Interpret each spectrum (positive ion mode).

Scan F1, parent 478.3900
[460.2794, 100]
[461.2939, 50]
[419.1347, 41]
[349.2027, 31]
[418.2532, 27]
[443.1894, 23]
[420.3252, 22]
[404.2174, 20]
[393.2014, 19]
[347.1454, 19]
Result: Ion formula probably C29H52NO4+. This scan alone may not settle the call. Much of the strong signal is not assigned to this ion. RT = 25.4 min

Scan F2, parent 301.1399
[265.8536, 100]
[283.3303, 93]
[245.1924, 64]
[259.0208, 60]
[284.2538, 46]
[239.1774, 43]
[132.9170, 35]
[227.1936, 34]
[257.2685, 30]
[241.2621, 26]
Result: Ion formula probably C16H22NaO4+. This scan alone may not settle the call. RT = 25.4 min

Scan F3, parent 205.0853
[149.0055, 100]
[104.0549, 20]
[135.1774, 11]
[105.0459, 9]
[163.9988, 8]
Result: Ion formula probably C12H13O3+. This scan alone may not settle the call. Much of the strong signal is not assigned to this ion. RT = 25.4 min

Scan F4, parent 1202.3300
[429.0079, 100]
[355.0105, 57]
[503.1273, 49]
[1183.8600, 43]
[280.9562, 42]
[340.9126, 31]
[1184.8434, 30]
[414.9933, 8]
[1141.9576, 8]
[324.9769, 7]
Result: Likely siloxane background ion. This scan alone may not settle the call. (p = 0.93). RT = 25.8 min

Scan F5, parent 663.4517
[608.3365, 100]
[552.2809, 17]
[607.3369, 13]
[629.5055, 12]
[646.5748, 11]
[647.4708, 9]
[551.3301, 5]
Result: Ion formula C42H64O4P+; adduct and structure open. This scan alone may not settle the call. Much of the strong signal is not assigned to this ion. RT = 25.9 min

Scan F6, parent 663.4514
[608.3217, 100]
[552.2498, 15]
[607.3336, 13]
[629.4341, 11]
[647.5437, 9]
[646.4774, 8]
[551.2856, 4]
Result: Ion formula C42H64O4P+; adduct and structure open. This scan alone may not settle the call. Much of the strong signal is not assigned to this ion. RT = 26.2 min

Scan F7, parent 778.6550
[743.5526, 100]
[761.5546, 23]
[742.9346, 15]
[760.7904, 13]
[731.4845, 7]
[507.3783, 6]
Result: Ion formula probably C47H88NO7+. This scan alone may not settle the call. Much of the strong signal is not assigned to this ion. RT = 26.4 min

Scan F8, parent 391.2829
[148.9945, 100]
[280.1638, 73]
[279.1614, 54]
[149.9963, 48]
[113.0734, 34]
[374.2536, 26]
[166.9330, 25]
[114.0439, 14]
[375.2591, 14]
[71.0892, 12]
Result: Ion formula probably C24H39O4+. Much of the strong signal is not assigned to this ion. RT = 26.7 min

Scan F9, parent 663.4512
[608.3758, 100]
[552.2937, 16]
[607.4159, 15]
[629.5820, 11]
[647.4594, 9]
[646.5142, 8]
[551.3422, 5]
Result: Ion formula C42H64O4P+; adduct and structure open. This scan alone may not settle the call. Much of the strong signal is not assigned to this ion. RT = 26.8 min

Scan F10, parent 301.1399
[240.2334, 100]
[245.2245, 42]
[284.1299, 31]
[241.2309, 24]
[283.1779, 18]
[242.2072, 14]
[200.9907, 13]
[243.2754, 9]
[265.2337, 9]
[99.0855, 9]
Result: Ion formula probably C16H22NaO4+. This scan alone may not settle the call. RT = 26.8 min

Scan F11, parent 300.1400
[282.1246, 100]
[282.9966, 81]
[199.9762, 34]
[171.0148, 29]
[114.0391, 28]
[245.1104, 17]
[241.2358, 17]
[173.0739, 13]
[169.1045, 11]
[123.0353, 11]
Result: Unassigned. RT = 27.1 min

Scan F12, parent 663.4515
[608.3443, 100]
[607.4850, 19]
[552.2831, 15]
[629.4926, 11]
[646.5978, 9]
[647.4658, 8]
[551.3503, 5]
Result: Ion formula C42H64O4P+; adduct and structure open. This scan alone may not settle the call. Much of the strong signal is not assigned to this ion. RT = 27.1 min

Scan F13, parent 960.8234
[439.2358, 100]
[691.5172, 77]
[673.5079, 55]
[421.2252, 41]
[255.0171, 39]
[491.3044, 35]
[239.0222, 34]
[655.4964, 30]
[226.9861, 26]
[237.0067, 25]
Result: No confident match or formula. RT = 27.2 min

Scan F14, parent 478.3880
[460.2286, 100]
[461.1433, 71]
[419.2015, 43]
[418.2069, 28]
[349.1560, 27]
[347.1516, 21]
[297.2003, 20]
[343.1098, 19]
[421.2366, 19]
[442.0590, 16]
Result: Ion formula probably C29H52NO4+. This scan alone may not settle the call. Much of the strong signal is not assigned to this ion. RT = 27.2 min

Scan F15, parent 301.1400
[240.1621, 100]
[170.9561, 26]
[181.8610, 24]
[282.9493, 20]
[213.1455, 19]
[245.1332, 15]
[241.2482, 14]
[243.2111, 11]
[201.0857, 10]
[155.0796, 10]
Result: Ion formula probably C16H22NaO4+. This scan alone may not settle the call. RT = 27.3 min

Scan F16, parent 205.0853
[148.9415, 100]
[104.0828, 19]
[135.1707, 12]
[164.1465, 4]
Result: Ion formula probably C12H13O3+. This scan alone may not settle the call. Much of the strong signal is not assigned to this ion. RT = 27.5 min

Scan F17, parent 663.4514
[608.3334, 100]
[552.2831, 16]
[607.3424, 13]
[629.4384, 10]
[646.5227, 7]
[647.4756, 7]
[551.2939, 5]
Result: Ion formula C42H64O4P+; adduct and structure open. This scan alone may not settle the call. Much of the strong signal is not assigned to this ion. RT = 27.6 min

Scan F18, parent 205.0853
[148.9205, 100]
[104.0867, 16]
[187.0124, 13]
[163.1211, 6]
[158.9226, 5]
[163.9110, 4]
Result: Ion formula probably C12H13O3+. This scan alone may not settle the call. Much of the strong signal is not assigned to this ion. RT = 27.9 min

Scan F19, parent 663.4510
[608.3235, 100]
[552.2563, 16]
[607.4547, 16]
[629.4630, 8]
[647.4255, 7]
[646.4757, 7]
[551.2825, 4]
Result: Ion formula C42H64O4P+; adduct and structure open. This scan alone may not settle the call. Much of the strong signal is not assigned to this ion. RT = 28.1 min

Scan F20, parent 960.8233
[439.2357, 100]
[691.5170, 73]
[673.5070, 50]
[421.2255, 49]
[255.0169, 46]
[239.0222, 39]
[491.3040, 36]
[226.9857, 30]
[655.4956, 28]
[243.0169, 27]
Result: No confident match or formula. RT = 28.1 min

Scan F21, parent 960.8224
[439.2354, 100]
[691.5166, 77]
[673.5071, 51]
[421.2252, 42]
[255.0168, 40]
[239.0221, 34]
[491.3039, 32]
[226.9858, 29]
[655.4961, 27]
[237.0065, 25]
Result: No annotation. RT = 28.5 min

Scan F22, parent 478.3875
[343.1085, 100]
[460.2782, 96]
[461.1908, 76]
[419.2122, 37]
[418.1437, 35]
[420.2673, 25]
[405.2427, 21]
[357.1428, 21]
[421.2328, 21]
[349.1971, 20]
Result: Ion formula probably C29H52NO4+. This scan alone may not settle the call. Much of the strong signal is not assigned to this ion. RT = 29.0 min

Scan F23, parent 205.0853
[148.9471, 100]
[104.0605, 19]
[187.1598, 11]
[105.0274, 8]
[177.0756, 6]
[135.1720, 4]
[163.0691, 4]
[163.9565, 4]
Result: Ion formula probably C12H13O3+. This scan alone may not settle the call. Much of the strong signal is not assigned to this ion. RT = 29.3 min

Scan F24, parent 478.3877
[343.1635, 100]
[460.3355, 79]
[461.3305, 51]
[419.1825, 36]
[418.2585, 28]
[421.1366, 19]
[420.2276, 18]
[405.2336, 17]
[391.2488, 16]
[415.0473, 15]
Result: Ion formula probably C29H52NO4+. This scan alone may not settle the call. Much of the strong signal is not assigned to this ion. RT = 29.7 min

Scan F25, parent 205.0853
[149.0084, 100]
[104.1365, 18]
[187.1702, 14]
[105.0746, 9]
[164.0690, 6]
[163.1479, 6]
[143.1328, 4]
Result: Ion formula probably C12H13O3+. This scan alone may not settle the call. Much of the strong signal is not assigned to this ion. RT = 29.8 min

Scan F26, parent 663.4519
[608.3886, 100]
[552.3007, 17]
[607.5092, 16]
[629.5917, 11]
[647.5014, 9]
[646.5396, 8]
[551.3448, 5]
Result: Ion formula C42H64O4P+; adduct and structure open. This scan alone may not settle the call. Much of the strong signal is not assigned to this ion. RT = 30.0 min

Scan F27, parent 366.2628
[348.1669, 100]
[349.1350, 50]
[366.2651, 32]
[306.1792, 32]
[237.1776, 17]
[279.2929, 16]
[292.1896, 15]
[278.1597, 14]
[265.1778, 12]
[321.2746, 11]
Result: Ion formula probably C21H36NO4+. This scan alone may not settle the call. Much of the strong signal is not assigned to this ion. RT = 30.2 min

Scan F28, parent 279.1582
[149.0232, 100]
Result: Ion formula probably C16H23O4+. Class: Benzene and substituted derivatives. (p = 0.78). RT = 30.2 min.
Peak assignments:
149.0232 = C8H5O3+
Possible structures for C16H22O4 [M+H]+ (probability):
Octyl hydrogen phthalate, CCCCCCCCOC(=O)c1ccccc1C(=O)O, p=0.15
Dibutyl phthalate, CCCCOC(=O)c1ccccc1C(=O)OCCCC, p=0.05
Diisobutyl phthalate, CC(C)COC(=O)c1ccccc1C(=O)OCC(C)C, p=0.05
something else, p=0.75

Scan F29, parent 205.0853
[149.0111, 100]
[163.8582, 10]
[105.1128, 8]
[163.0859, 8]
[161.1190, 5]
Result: Ion formula probably C12H13O3+. This scan alone may not settle the call. Much of the strong signal is not assigned to this ion. RT = 30.5 min

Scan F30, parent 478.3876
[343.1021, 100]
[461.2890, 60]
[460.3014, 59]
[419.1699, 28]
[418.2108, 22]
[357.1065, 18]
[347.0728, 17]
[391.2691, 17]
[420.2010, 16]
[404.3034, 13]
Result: Ion formula probably C29H52NO4+. This scan alone may not settle the call. Much of the strong signal is not assigned to this ion. RT = 30.6 min

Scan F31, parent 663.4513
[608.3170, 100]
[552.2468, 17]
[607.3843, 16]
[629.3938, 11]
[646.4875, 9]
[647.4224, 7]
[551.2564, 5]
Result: Ion formula C42H64O4P+; adduct and structure open. This scan alone may not settle the call. Much of the strong signal is not assigned to this ion. RT = 30.7 min

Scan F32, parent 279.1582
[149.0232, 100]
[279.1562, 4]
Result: C16H23O4+; most likely C16H22O4 as [M+H]+. No structure assigned. Class: Benzene and substituted derivatives. (p = 0.82). RT = 30.7 min.
Peak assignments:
149.0232 = C8H5O3+
Possible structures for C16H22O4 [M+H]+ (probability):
Diisobutyl phthalate, CC(C)COC(=O)c1ccccc1C(=O)OCC(C)C, p=0.19
Dibutyl phthalate, CCCCOC(=O)c1ccccc1C(=O)OCCCC, p=0.05
Octyl hydrogen phthalate, CCCCCCCCOC(=O)c1ccccc1C(=O)O, p=0.05
something else, p=0.71

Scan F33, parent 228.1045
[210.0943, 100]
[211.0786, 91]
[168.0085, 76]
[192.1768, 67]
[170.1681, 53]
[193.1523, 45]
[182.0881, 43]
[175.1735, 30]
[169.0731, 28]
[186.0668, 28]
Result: Mass differences fit NH3 to 211.0786, H2O to 210.0943. RT = 31.1 min

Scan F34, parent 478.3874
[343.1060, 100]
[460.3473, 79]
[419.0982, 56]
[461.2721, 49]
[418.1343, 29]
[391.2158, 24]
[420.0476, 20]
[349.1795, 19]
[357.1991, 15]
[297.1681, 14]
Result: Ion formula probably C29H52NO4+. This scan alone may not settle the call. Much of the strong signal is not assigned to this ion. RT = 31.6 min

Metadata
Instrument: LTQ Velos ETD
Method: LC-MS/MS lipidomics, positive mode
Run type: blank
Project: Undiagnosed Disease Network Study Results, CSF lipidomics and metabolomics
